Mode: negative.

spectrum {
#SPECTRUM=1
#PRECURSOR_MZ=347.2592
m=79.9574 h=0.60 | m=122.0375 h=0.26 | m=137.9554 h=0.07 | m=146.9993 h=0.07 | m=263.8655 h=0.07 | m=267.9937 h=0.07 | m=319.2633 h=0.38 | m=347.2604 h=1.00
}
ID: Best ion formula, uncertain: C22H35O3-. CE 27.5.

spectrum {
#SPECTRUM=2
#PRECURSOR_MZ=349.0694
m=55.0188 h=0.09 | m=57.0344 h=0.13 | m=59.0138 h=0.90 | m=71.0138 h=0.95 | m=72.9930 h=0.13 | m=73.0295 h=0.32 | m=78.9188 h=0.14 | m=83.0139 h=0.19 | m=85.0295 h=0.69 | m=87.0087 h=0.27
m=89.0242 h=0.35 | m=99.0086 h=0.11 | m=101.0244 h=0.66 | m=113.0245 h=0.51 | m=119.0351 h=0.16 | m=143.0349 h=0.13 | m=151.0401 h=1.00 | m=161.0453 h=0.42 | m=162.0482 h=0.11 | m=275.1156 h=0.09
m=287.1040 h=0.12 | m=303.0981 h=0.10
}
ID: Best ion formula, uncertain: C14H18ClO8-. Confidence 0.60. CE 27.5.
Possible structures (probability): 0.14 O=C1C=CC(O)(CCOC2OC(CO)C(O)C(O)C2O)C=C1Cl as [M-H]- | 0.05 Mandelic acid O-Glucopyranoside, O=C(O)C(OC1OC(CO)C(O)C(O)C1O)c1ccccc1 as [M+Cl]- | 0.81 other
Fragment ions: 55.0188 C3H3O- | 57.0344 C3H5O- | 59.0138 C2H3O2- | 71.0138 C3H3O2- | 72.9930 C2HO3- | 73.0295 C3H5O2- | 83.0139 C4H3O2- | 85.0295 C4H5O2- | 87.0087 C3H3O3- | 89.0242 C3H5O3- | 99.0086 C4H3O3- | 101.0244 C4H5O3- | 113.0245 C5H5O3- | 119.0351 C4H7O4- | 143.0349 C6H7O4- | 151.0401 C8H7O3- | 161.0453 C6H9O5-

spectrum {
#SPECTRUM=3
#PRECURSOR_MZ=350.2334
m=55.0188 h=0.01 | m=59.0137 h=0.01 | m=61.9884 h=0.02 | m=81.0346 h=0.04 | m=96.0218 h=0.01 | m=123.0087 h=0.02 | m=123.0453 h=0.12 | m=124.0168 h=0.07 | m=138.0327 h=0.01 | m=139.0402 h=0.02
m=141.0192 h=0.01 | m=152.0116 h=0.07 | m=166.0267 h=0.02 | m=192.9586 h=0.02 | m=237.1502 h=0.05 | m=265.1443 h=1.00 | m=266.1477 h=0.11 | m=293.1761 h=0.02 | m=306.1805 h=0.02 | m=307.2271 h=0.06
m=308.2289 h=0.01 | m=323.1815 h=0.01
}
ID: Best ion formula, uncertain: C20H32NO4-. Confidence 0.73. CE 27.5.
Fragment ions: 81.0346 C5H5O- | 123.0453 C7H7O2- | 237.1502 C14H21O3- | 265.1443 C15H21O4- (C5H11N lost) | 307.2271 C19H31O3- (HNCO lost)

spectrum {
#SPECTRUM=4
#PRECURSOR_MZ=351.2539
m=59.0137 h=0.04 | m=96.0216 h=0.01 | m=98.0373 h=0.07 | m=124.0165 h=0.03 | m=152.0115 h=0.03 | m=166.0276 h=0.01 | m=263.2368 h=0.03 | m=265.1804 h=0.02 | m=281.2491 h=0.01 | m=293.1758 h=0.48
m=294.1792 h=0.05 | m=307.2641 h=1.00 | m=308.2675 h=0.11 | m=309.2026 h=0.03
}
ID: Likely formula C21H36O4 ([M-H]-, ion C21H35O4-). Confidence 0.86. CE 27.5.
Fragment ions: 293.1758 C17H25O4- (C4H10 lost) | 307.2641 C20H35O2- (CO2 lost)

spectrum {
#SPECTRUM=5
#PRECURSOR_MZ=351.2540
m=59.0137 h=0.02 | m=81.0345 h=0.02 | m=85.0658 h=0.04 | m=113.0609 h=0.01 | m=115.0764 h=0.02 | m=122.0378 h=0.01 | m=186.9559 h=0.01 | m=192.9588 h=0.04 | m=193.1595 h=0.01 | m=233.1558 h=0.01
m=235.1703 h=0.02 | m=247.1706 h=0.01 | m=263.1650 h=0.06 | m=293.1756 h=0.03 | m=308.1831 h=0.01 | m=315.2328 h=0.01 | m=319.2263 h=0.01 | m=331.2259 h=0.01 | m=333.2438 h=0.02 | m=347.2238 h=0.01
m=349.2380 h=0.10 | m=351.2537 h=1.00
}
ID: Likely formula C21H36O4 ([M-H]-, ion C21H35O4-). Class: Fatty Acyls. Confidence 1.00. CE 27.5.
Possible structures for C21H36O4 [M-H]- (probability): 0.20 CCCCC(O)C(O)CCCCCCCCCc1cc(O)cc(O)c1 (in silico) | 0.80 other
Fragment ions: 59.0137 C2H3O2- | 81.0345 C5H5O- | 85.0658 C5H9O- | 113.0609 C6H9O2- | 115.0764 C6H11O2- | 193.1595 C13H21O- | 233.1558 C15H21O2- | 235.1703 C15H23O2- | 247.1706 C16H23O2- | 263.1650 C16H23O3- (C5H12O lost) | 293.1756 C17H25O4- (C4H10 lost) | 315.2328 C21H31O2- (2 H2O lost) | 333.2438 C21H33O3- (H2O lost) | 351.2537 C21H35O4- precursor

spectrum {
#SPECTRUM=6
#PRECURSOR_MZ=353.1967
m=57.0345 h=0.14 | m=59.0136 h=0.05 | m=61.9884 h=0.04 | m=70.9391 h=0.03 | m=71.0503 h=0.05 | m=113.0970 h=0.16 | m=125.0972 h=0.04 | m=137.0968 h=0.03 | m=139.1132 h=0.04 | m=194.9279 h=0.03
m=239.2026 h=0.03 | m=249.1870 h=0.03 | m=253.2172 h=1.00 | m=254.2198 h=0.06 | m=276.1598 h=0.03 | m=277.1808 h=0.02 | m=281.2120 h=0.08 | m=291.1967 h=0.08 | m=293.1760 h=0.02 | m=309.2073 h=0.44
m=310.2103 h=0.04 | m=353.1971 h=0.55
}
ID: Best ion formula, uncertain: C19H29O6-. Confidence 0.81. CE 27.5.
Fragment ions: 57.0345 C3H5O- | 59.0136 C2H3O2- | 71.0503 C4H7O- | 113.0970 C7H13O- | 139.1132 C9H15O- | 253.2172 C16H29O2- (C3O4 lost) | 281.2120 C17H29O3- (C2O3 lost) | 291.1967 C18H27O3- (CH2O3 lost) | 309.2073 C18H29O4- (CO2 lost) | 353.1971 C19H29O6- precursor

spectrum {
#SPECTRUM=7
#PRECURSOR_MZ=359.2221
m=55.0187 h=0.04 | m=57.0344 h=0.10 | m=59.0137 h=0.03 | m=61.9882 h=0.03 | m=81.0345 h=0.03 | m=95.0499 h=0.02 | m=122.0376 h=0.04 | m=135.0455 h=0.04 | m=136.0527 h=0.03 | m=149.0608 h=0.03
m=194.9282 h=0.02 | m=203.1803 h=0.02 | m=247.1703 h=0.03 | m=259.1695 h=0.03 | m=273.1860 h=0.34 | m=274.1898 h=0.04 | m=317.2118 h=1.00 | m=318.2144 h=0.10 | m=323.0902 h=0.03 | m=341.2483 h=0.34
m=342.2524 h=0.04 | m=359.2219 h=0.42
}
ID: Best ion formula, uncertain: C22H31O4-. Confidence 0.73. CE 27.5.
Fragment ions: 55.0187 C3H3O- | 57.0344 C3H5O- | 135.0455 C8H7O2- | 273.1860 C18H25O2- (C4H6O2 lost) | 317.2118 C20H29O3- (C2H2O lost) | 359.2219 C22H31O4- precursor

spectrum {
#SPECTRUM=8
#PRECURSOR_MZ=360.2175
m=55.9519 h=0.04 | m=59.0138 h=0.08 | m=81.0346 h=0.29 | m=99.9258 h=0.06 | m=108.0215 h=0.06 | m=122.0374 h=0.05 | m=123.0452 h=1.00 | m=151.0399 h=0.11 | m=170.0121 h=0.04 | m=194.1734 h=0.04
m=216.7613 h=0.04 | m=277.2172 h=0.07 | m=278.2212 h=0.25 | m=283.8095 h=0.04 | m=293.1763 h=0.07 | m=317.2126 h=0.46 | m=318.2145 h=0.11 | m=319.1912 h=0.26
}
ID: Best ion formula, uncertain: C21H30NO4-. Confidence 0.77. CE 27.5.
Fragment ions: 59.0138 C2H3O2- | 81.0346 C5H5O- | 123.0452 C7H7O2- | 151.0399 C8H7O3- | 277.2172 C18H29O2- (C3HNO2 lost) | 293.1763 C17H25O4- (C4H5N lost) | 317.2126 C20H29O3- (HNCO lost) | 319.1912 C19H27O4- (C2H3N lost)

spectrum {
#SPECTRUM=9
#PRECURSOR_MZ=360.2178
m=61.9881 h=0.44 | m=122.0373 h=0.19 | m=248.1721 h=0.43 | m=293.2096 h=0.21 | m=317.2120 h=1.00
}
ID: Best ion formula, uncertain: C21H30NO4-. Confidence 0.83. CE 27.5.
Fragment ions: 122.0373 C7H6O2-• | 317.2120 C20H29O3- (HNCO lost)

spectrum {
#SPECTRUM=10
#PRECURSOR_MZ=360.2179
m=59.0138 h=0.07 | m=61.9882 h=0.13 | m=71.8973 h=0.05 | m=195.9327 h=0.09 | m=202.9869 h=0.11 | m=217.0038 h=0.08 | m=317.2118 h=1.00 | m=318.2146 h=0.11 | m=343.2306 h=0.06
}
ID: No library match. Ranked ion formulas (unconfirmed): C21H30NO4- (49% of fragment height). Under C21H30NO4-: assigned ions: 317.2118 C20H29O3-, 59.0138 C2H3O2-. Precursor loses HNCO to 317.2118. CE 27.5.

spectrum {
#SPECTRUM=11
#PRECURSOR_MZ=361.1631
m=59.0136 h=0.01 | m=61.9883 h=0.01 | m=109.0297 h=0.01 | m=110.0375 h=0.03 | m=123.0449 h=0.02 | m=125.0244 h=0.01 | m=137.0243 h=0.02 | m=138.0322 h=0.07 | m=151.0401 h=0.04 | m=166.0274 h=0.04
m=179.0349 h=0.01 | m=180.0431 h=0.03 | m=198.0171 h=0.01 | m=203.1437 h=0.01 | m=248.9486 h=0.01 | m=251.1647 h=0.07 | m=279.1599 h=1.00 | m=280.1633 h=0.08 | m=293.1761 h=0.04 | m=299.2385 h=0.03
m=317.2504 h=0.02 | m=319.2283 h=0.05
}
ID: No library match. No formula scored well. CE 27.5.

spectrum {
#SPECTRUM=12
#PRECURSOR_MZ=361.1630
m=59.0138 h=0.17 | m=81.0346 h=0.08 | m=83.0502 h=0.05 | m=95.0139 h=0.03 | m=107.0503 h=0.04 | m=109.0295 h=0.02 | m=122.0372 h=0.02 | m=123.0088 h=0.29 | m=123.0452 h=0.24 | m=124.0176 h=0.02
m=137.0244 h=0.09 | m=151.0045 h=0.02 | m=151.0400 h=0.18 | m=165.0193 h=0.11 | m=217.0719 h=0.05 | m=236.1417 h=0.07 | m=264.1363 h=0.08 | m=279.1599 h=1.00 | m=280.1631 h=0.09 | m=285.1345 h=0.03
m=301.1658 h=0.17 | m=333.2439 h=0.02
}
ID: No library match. No formula scored well. Small ions: 123.0452 C7H7O2-, 83.0502 C5H7O-, 81.0346 C5H5O-, 59.0138 C2H3O2-. CE 27.5.

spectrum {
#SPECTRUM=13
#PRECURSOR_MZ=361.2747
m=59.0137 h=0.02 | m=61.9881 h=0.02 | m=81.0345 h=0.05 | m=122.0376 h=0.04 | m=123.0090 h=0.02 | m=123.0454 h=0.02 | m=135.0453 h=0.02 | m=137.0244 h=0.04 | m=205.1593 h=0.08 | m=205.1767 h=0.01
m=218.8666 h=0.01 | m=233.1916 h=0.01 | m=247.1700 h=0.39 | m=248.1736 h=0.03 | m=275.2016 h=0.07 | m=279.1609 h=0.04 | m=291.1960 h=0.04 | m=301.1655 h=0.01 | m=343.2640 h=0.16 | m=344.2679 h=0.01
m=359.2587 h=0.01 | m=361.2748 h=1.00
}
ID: [M-H]- of C23H38O3; a weak lead is 5-[(Z,11S)-11-hydroxyheptadec-8-enyl]benzene-1,3-diol, CCCCCCC(O)CC=CCCCCCCCc1cc(O)cc(O)c1 or something close to it. Confidence 0.52. CE 27.5.
Possible structures for C23H38O3 [M-H]- (probability): 0.42 5-[(Z,11S)-11-hydroxyheptadec-8-enyl]benzene-1,3-diol, CCCCCCC(O)CC=CCCCCCCCc1cc(O)cc(O)c1 | 0.58 other
Fragment ions: 59.0137 C2H3O2- | 81.0345 C5H5O- | 122.0376 C7H6O2-• | 123.0454 C7H7O2- | 135.0453 C8H7O2- | 137.0244 C7H5O3- | 205.1593 C14H21O- | 247.1700 C16H23O2- | 275.2016 C18H27O2- (C5H10O lost) | 291.1960 C18H27O3- (C5H10 lost) | 343.2640 C23H35O2- (H2O lost) | 361.2748 C23H37O3- precursor

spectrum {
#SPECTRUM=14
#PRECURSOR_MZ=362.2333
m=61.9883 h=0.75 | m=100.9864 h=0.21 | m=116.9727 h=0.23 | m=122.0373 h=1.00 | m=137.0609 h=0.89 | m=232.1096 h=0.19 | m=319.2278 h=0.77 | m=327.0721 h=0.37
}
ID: Best ion formula, uncertain: C21H32NO4-. Confidence 0.68. CE 27.5.
Fragment ions: 122.0373 C7H6O2-• | 137.0609 C8H9O2- | 319.2278 C20H31O3- (HNCO lost)

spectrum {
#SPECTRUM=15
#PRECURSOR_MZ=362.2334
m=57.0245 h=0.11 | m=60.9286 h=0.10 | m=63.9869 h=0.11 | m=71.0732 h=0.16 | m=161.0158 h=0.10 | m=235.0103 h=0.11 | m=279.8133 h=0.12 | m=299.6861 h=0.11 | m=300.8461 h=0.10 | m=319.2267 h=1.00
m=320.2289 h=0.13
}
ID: Best ion formula, uncertain: C21H32NO4-. CE 27.5.

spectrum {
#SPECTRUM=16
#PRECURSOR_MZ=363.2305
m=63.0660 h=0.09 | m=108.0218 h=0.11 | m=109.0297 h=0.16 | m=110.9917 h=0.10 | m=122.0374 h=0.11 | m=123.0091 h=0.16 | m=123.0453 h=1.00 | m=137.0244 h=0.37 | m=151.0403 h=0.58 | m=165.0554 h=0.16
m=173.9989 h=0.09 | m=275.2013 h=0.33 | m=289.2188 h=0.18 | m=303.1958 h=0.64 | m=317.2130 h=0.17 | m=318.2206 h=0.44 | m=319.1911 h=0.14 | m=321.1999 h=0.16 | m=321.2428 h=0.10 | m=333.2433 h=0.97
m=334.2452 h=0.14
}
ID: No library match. No formula scored well. Small ions: 123.0453 C7H7O2-, 109.0297 C6H5O2-. CE 27.5.

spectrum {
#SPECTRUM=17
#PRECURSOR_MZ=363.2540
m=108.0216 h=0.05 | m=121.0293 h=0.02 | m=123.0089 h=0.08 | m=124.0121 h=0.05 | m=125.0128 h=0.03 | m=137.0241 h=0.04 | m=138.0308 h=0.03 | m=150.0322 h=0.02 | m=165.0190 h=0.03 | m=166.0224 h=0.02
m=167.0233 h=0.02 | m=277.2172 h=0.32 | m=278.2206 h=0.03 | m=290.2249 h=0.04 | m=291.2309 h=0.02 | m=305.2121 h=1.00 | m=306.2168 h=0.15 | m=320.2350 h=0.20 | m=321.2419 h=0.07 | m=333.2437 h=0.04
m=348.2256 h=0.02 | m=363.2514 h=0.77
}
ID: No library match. Ranked ion formulas (unconfirmed): C22H35O4- (66% of fragment height). Under C22H35O4-: peaks explained: 333.2437 C21H33O3-, 305.2121 C19H29O3-, 277.2172 C18H29O2-. CE 27.5.

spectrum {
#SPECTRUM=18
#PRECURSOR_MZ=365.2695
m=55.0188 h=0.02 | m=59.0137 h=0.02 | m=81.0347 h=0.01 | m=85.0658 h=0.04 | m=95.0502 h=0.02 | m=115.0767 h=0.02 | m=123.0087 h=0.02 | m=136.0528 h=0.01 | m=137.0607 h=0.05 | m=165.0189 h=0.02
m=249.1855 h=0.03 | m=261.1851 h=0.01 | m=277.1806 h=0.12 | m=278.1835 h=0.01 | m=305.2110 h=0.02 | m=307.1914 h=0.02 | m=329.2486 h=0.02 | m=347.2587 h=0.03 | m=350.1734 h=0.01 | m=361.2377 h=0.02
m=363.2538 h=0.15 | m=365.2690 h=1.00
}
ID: Likely formula C22H38O4 ([M-H]-, ion C22H37O4-). Confidence 0.97. CE 27.5.
Possible structures for C22H38O4 [M-H]- (probability): 0.08 CCCCC(O)C(O)CCCCCCCCCc1cc(O)cc(OC)c1 (in silico) | 0.04 CCCCC(O)C(O)CCCCCCCCCc1cc(O)c(C)c(O)c1 (in silico) | 0.88 other
Fragment ions: 55.0188 C3H3O- | 59.0137 C2H3O2- | 81.0347 C5H5O- | 85.0658 C5H9O- | 95.0502 C6H7O- | 115.0767 C6H11O2- | 137.0607 C8H9O2- | 249.1855 C16H25O2- | 277.1806 C17H25O3- (C5H12O lost) | 307.1914 C18H27O4- (C4H10 lost) | 329.2486 C22H33O2- (2 H2O lost) | 347.2587 C22H35O3- (H2O lost) | 365.2690 C22H37O4- precursor

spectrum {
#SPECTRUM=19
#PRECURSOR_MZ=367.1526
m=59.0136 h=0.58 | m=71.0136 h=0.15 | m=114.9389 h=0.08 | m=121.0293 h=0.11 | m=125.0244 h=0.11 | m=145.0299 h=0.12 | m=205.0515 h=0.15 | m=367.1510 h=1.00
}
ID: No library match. No formula scored well. Small ions: 125.0244 C6H5O3-, 71.0136 C3H3O2-, 59.0136 C2H3O2-. CE 27.5.

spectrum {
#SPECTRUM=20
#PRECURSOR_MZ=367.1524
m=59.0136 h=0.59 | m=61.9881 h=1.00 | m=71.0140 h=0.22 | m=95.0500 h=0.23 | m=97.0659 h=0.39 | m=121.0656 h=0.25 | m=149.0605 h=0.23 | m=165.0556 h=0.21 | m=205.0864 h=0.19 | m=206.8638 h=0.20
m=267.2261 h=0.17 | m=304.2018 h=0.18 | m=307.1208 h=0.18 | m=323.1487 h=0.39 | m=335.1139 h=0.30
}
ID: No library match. No formula scored well. Small ions: 121.0656 C8H9O-, 97.0659 C6H9O-, 95.0500 C6H7O-, 71.0140 C3H3O2-, 59.0136 C2H3O2-. CE 27.5.

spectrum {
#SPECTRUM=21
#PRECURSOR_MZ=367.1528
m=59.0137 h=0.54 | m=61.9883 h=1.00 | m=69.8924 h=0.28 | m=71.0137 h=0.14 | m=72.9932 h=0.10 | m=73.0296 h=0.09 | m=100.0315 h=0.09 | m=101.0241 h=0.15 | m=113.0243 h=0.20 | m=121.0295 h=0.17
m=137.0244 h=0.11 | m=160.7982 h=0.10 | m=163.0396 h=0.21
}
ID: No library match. No formula scored well. Small ions: 113.0243 C5H5O3-, 101.0241 C4H5O3-, 73.0296 C3H5O2-, 72.9932 C2HO3-, 71.0137 C3H3O2-, 59.0137 C2H3O2-. Possible markers: 113.0243 (hexuronic acid or hexose fragment). CE 27.5.

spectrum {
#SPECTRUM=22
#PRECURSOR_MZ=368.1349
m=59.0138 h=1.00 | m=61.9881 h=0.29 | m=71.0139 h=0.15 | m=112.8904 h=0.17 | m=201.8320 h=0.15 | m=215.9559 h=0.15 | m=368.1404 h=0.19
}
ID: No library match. Ranked ion formulas (unconfirmed): C17H22NO8- (62% of fragment height). Under C17H22NO8-: main product ions: 71.0139 C3H3O2-, 59.0138 C2H3O2-. CE 27.5.

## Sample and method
Source given for the study: Ardisia japonica
Mass spectrometer: Q Exactive
Data set: Reference metabolome of Ardisia japonica, several tissues, redundant spectra removed
